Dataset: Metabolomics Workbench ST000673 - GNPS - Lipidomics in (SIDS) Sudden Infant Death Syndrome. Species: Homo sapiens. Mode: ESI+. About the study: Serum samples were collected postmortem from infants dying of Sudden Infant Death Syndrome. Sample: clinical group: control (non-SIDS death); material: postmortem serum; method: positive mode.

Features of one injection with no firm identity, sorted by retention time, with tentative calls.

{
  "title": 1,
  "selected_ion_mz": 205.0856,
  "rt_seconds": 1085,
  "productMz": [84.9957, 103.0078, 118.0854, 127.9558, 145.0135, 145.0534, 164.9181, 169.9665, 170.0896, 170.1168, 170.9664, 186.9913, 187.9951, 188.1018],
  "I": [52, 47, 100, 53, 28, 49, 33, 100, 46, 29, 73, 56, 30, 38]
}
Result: No annotation.

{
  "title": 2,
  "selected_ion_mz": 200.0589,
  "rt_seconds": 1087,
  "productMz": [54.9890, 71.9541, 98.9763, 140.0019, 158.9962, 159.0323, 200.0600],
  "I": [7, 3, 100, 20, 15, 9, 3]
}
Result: Reads as calcium adduct ion (CaC7H14NO3+).

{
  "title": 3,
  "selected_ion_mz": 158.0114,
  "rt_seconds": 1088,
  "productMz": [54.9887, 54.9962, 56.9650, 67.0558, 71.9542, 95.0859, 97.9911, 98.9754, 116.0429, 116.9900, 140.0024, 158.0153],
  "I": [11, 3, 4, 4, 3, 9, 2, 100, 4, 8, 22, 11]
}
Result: Likely inorganic or metal-containing ion.

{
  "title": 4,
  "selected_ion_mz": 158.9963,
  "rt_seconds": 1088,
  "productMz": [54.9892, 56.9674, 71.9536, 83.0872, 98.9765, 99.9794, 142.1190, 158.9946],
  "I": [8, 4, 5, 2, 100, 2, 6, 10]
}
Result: Likely inorganic or metal-containing ion.

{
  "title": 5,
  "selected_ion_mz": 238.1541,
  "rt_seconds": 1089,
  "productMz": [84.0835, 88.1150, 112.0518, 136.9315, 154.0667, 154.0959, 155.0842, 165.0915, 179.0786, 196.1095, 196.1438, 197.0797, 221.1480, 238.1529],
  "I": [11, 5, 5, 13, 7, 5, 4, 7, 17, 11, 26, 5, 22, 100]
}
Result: Mass differences fit C2H2O to 196.1438. By mass alone: 165.0915 C10H13O2+.

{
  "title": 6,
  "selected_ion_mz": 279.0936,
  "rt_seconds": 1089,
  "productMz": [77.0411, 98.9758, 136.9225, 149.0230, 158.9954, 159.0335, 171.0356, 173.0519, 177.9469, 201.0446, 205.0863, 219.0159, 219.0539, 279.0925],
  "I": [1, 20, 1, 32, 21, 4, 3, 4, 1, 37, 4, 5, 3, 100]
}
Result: The ion is C18H16OP+.

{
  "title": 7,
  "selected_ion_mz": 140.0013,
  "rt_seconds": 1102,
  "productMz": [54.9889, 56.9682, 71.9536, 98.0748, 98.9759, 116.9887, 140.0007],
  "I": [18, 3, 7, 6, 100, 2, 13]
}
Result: Likely inorganic or metal-containing ion.

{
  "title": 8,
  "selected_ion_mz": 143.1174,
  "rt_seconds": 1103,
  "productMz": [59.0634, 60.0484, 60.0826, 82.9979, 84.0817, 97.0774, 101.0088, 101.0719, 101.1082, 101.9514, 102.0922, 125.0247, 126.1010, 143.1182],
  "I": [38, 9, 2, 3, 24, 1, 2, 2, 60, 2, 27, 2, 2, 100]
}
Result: Tentative composition C7H15N2O+. This ion alone may not settle the call.
Annotated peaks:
101.1082: C5H13N2+
102.0922: C5H12NO+
143.1182: precursor
